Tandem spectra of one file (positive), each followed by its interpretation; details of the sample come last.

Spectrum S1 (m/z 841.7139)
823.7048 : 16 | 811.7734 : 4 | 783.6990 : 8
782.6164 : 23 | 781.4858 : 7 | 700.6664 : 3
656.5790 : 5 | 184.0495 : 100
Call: A weak lead: SM 44:1;O3, C49H99N2O7P, [M+H-H2O]+. (p = 0.57). tR 23.7 min.
Peak assignments: 783.6990 = C48H96O5P+; 823.7048 = C49H96N2O5P+

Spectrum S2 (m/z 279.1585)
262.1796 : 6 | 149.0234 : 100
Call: Ion C16H23O4+, likely [M+H]+ of C16H22O4; structure open. Class: Benzene and substituted derivatives. (p = 0.77). tR 23.8 min.
Possible structures for C16H22O4 [M+H]+ (probability): Dibutyl phthalate, CCCCOC(=O)c1ccccc1C(=O)OCCCC 0.27; Diisobutyl phthalate, CC(C)COC(=O)c1ccccc1C(=O)OCC(C)C 0.09; Octyl hydrogen phthalate, CCCCCCCCOC(=O)c1ccccc1C(=O)O 0.07; other 0.57
Peak assignments: 149.0234 = C8H5O3+

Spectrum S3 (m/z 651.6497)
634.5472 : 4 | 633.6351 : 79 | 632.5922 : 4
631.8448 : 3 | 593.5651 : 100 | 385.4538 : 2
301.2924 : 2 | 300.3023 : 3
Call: Reads as inorganic or metal-containing ion. A better scan would help confirm this. (p = 0.78). tR 23.9 min.

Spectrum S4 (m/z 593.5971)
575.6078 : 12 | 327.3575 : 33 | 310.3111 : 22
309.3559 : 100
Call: Tentative composition C38H77N2O2+. A better scan would help confirm this. Much of the strong signal is not assigned to this ion. tR 23.9 min.

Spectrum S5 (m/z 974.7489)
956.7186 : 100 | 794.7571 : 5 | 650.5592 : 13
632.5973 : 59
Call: Likely the lipid Hex2Cer 42:1;O2 (C54H103NO13, [M+H]+). A better scan would help confirm this. (p = 0.75). tR 23.9 min.
Peak assignments: 632.5973 = C41H78NO3+; 650.5592 = C36H76NO8+; 794.7571 = C50H100NO5+; 956.7186 = C54H100O13+•

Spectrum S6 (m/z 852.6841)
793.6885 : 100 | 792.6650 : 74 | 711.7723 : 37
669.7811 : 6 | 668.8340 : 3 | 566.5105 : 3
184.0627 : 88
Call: Tentative composition C50H95NO7P+. A better scan would help confirm this. tR 23.9 min.

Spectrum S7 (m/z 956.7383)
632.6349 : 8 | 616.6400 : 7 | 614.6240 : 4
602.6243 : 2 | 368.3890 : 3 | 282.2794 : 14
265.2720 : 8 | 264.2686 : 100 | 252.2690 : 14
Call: A weak lead: Hex2Cer 42:1;O2, C54H103NO13, [M+H-H2O]+. (p = 0.67). tR 23.9 min.
Peak assignments: 252.2690 = C17H34N+; 264.2686 = C18H34N+; 282.2794 = C18H36NO+; 614.6240 = C42H80NO+; 616.6400 = C42H82NO+; 632.6349 = C42H82NO2+

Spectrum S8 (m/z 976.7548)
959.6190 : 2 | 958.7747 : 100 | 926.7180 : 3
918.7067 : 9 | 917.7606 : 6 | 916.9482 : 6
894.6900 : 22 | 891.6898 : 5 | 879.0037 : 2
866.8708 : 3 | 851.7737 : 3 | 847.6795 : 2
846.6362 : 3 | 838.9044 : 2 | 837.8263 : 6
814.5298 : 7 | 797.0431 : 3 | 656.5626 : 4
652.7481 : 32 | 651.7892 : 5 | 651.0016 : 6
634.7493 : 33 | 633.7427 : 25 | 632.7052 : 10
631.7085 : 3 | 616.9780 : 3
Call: Tentative composition C54H104NO13+. What was isolated is the M+2 isotope of that ion. tR 24.0 min.

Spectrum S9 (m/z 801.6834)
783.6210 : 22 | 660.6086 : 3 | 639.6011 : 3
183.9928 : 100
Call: Tentative composition C46H94N2O6P+. A better scan would help confirm this. (p = 0.72). tR 24.0 min.
Peak assignments: 183.9928 = C7H5O4P+•

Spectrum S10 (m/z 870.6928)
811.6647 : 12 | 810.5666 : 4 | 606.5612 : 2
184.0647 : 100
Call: Tentative composition C50H97NO8P+. (p = 0.72). tR 24.0 min.

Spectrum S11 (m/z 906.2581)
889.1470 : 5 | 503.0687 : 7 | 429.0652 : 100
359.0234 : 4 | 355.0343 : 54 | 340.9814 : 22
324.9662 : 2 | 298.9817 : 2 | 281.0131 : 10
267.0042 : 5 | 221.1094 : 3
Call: Reads as siloxane background ion. A better scan would help confirm this. (p = 0.93). tR 24.1 min.

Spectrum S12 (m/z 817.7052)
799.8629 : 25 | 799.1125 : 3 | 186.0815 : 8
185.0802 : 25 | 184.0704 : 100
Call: Tentative composition C47H96N2O6P+. What was isolated is the M+2 isotope of that ion. tR 24.1 min.

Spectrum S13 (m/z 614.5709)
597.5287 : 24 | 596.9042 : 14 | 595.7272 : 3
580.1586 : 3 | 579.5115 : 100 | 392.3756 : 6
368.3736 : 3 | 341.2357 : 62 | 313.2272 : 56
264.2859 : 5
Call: Tentative composition C37H76NO5+. A better scan would help confirm this. Much of the strong signal is not assigned to this ion. tR 24.2 min.

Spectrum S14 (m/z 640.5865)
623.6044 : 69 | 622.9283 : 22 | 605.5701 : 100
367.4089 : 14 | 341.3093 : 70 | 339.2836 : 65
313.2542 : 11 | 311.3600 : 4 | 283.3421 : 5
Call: Ion formula C39H78NO5+; adduct and structure open. tR 24.2 min.

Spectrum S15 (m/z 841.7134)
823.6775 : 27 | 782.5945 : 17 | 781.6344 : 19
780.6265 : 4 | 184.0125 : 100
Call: Tentative composition C49H98N2O6P+. (p = 0.53). tR 24.2 min.
Peak assignments: 781.6344 = C46H88NO6P+•; 823.6775 = C49H94NO6P+•

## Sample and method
Organism or sample type: Homo sapiens
Mass spectrometer: LTQ Orbitrap Velos
This injection: time: 48 h post infection; treatment: mock infection; strain: Huh7 cell line; method: positive ion mode lipidomics, LC-MS/MS; material: cultured cells (lipid extract)
Title: A global lipid map defines a network essential for Zika virus replication
MassIVE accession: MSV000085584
